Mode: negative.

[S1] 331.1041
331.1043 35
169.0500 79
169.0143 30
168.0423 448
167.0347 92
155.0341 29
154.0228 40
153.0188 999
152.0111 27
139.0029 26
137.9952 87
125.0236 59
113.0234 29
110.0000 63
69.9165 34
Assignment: Tentatively Koaburaside, COc1cc(OC2OC(CO)C(O)C(O)C2O)cc(OC)c1O or a related isomer (C14H20O9, [M-H]-). CE 27.5.
Peaks:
125.0236 C6H5O3-
153.0188 C7H5O4-
167.0347 C8H7O4-
168.0423 C8H8O4-•
169.0500 C8H9O4-
331.1043 C14H19O9- precursor
Ranked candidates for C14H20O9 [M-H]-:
Koaburaside, COc1cc(OC2OC(CO)C(O)C(O)C2O)cc(OC)c1O (0.41)
Leonuriside A, COc1cc(O)cc(OC)c1OC1OC(CO)C(O)C(O)C1O (0.07)
none of these (0.52)

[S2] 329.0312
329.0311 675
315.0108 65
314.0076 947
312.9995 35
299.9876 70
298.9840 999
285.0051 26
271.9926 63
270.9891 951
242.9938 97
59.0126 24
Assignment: Tentatively 3,4'-Di-O-methylellagic acid, COc1cc2c(=O)oc3c(OC)c(O)cc4c(=O)oc(c1O)c2c34 or a related isomer (C16H10O8, [M-H]-). CE 27.5.
Ranked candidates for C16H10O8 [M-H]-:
COc1c(O)cc2c(=O)oc3c(OC)c(O)cc4c(=O)oc1c2c34 (0.08)
3,4'-Di-O-methylellagic acid, COc1cc2c(=O)oc3c(OC)c(O)cc4c(=O)oc(c1O)c2c34 (0.07)
2,3-Di-O-methylellagic acid, COc1cc2c(=O)oc3c(O)c(O)cc4c(=O)oc(c1OC)c2c34 (0.06)
4,4'-Di-O-methylellagic acid, COc1cc2c(=O)oc3c(O)c(OC)cc4c(=O)oc(c1O)c2c34 (0.03)
none of these (0.76)

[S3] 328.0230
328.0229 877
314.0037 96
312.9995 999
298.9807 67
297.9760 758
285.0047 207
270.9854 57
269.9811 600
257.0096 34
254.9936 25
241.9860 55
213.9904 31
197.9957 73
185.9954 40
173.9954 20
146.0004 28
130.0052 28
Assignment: Ranked ion formulas (unconfirmed): C13H11ClNO7-, score 0.09. CE 27.5.

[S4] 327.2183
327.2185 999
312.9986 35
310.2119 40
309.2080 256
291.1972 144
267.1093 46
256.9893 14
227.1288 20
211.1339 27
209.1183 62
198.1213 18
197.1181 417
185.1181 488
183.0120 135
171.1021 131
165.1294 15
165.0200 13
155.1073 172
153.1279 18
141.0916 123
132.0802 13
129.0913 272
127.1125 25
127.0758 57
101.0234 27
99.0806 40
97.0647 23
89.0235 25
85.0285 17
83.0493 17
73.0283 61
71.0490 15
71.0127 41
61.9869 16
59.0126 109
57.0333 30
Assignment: Tentatively the lipid FA 18:2;O3 (C18H32O5, [M-H]-). CE 27.5.
Peaks:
89.0235 C3H5O3-
127.0758 C7H11O2-
127.1125 C8H15O-
129.0913 C7H13O2-
141.0916 C8H13O2-
155.1073 C9H15O2-
171.1021 C9H15O3-
185.1181 C10H17O3-
197.1181 C11H17O3-
209.1183 C12H17O3-
211.1339 C12H19O3-
227.1288 C12H19O4-
291.1972 C18H27O3- (2 H2O lost)
309.2080 C18H29O4- (H2O lost)
327.2185 C18H31O5- precursor

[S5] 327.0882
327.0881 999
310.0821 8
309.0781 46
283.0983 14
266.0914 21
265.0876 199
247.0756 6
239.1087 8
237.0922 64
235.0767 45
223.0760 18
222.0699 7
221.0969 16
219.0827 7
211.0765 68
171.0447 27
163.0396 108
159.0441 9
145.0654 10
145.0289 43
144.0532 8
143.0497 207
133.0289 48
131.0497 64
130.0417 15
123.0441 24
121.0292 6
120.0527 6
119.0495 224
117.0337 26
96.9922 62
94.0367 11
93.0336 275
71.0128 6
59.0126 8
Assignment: Composition C18H15O6-; not identified further. CE 27.5.
Peaks:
96.9922 C4HO3-
117.0337 C8H5O-
119.0495 C8H7O-
131.0497 C9H7O-
133.0289 C8H5O2-
143.0497 C10H7O-
145.0289 C9H5O2-
163.0396 C9H7O3-
171.0447 C11H7O2-
211.0765 C14H11O2-
221.0969 C16H13O-
223.0760 C15H11O2-
235.0767 C16H11O2- (C2H4O4 lost)
237.0922 C16H13O2- (C2H2O4 lost)
265.0876 C17H13O3- (CH2O3 lost)
283.0983 C17H15O4- (CO2 lost)
309.0781 C18H13O5- (H2O lost)
327.0881 C18H15O6- precursor

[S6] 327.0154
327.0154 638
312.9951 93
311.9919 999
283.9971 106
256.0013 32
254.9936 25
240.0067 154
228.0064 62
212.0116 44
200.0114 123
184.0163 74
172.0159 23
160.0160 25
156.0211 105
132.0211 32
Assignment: Tentatively COc1c(O)cc2c(=O)oc3c4c(cc5c(=O)oc1c2c35)OCO4 or a related isomer (C16H8O8, [M-H]-). CE 27.5.
Ranked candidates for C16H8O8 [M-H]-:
COc1c(O)cc2c(=O)oc3c4c(cc5c(=O)oc1c2c35)OCO4 (0.24)
COc1cc2c(=O)oc3c4c(cc5c(=O)oc(c1O)c2c35)OCO4 (0.11)
COc1c(O)cc2c(=O)oc3cc4c(c5c(=O)oc1c2c35)OCO4 (0.08)
none of these (0.57)

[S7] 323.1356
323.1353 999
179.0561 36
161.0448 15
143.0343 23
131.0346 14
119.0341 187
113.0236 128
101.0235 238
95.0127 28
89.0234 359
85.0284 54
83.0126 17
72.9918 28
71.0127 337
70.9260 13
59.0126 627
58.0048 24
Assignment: Ranked ion formulas (unconfirmed): C14H19N4O5-, score 0.45. CE 27.5.

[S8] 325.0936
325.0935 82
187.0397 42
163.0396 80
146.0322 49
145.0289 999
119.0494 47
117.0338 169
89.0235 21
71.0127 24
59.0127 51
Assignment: Tentatively O=C(C=Cc1ccc(O)cc1)OC1C(O)OC(CO)C(O)C1O or a related isomer (C15H18O8, [M-H]-). CE 27.5.
Peaks:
117.0338 C8H5O-
119.0494 C8H7O-
145.0289 C9H5O2-
163.0396 C9H7O3-
187.0397 C11H7O3-
325.0935 C15H17O8- precursor
Ranked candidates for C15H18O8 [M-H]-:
O=C(C=Cc1ccc(O)cc1)OC1C(O)OC(CO)C(O)C1O (0.22)
O=C(C=Cc1ccc(O)cc1)OC1C(CO)OC(O)C(O)C1O (0.03)
none of these (0.75)

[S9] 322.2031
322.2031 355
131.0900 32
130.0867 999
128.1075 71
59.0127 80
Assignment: Tentatively JA-L-Ile, CCC=CCC1C(=O)CCC1CC(=O)NC(C(=O)O)C(C)CC or a related isomer (C18H29NO4, [M-H]-). Class: Carboxylic acids and derivatives. CE 27.5.
Peaks:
128.1075 C7H14NO-
130.0867 C6H12NO2-
322.2031 C18H28NO4- precursor
Ranked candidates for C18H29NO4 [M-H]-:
JA-L-Ile, CCC=CCC1C(=O)CCC1CC(=O)NC(C(=O)O)C(C)CC (0.48)
CCC=CCC1C(=O)CCC1CC(=O)NC(CC(C)C)C(=O)O (0.16)
none of these (0.36)

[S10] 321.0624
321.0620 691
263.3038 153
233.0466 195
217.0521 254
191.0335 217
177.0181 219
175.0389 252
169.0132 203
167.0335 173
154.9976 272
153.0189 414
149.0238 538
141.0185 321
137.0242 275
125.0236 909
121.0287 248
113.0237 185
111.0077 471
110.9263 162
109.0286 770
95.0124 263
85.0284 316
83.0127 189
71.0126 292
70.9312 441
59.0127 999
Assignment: Ranked ion formulas (unconfirmed): C16H9N4O4-, score 0.23. CE 27.5.

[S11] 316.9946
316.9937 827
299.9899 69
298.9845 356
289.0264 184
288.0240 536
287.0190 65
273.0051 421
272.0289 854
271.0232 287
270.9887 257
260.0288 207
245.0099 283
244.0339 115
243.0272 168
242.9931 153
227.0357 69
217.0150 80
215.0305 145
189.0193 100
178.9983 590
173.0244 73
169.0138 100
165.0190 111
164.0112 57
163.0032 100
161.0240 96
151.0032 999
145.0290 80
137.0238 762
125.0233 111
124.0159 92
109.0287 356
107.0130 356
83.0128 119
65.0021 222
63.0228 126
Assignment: Losses from the precursor: H2O to 298.9845, CO2 to 273.0051, CH2O2 to 270.9887. CE 27.5.

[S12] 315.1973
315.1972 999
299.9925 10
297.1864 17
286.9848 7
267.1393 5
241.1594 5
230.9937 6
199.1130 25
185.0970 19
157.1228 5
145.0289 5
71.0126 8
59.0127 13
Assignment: Best ion formula, uncertain: C20H27O3-. CE 27.5.
Peaks:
145.0289 C9H5O2-
157.1228 C9H17O2-
185.0970 C13H13O-
199.1130 C14H15O-
241.1594 C17H21O- (C3H6O2 lost)
267.1393 C18H19O2- (C2H8O lost)
297.1864 C20H25O2- (H2O lost)
315.1972 C20H27O3- precursor

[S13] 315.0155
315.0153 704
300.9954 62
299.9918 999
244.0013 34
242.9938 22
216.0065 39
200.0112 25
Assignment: Tentatively 3-O-methylellagic acid, COc1c(O)cc2c(=O)oc3c(O)c(O)cc4c(=O)oc1c2c34 or a related isomer (C15H8O8, [M-H]-). CE 27.5.
Ranked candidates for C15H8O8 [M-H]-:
3-O-methylellagic acid, COc1c(O)cc2c(=O)oc3c(O)c(O)cc4c(=O)oc1c2c34 (0.28)
COc1cc2c(=O)oc3c(O)c(O)cc4c(=O)oc(c1O)c2c34 (0.11)
COc1c(O)cc2oc(=O)c3cc(O)c(O)c4oc(=O)c1c2c43 (in silico) (0.07)
none of these (0.54)

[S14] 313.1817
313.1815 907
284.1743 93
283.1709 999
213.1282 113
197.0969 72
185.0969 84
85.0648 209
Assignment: Ranked ion formulas (unconfirmed): C20H25O3-, score 0.32. Losses from the precursor: CH2O to 283.1709. CE 27.5.

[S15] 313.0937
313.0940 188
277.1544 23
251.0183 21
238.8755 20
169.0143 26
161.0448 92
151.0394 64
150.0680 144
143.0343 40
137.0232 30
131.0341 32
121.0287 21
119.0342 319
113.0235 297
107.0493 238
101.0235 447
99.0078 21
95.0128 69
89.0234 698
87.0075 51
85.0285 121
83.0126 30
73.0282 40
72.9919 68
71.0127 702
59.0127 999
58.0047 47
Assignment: Ranked ion formulas (unconfirmed): C15H13N4O4-, score 0.42. CE 27.5.

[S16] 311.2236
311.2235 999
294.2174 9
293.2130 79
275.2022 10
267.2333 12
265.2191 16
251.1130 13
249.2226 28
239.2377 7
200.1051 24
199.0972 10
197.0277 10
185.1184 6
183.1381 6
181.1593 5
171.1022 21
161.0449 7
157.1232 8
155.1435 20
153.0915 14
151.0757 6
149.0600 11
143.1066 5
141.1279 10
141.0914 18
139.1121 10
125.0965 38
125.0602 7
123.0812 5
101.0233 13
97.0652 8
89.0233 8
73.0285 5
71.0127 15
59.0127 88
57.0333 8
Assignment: Losses from the precursor: H2O to 293.2130, 2 H2O to 275.2022, CO2 to 267.2333, CH2O2 to 265.2191. By mass alone: 157.1232 C9H17O2-. CE 27.5.

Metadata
Source given for the study: Vernicia fordii
Acquired on: Q Exactive
Title: Reference metabolome of Vernicia fordii, several tissues, redundant spectra removed
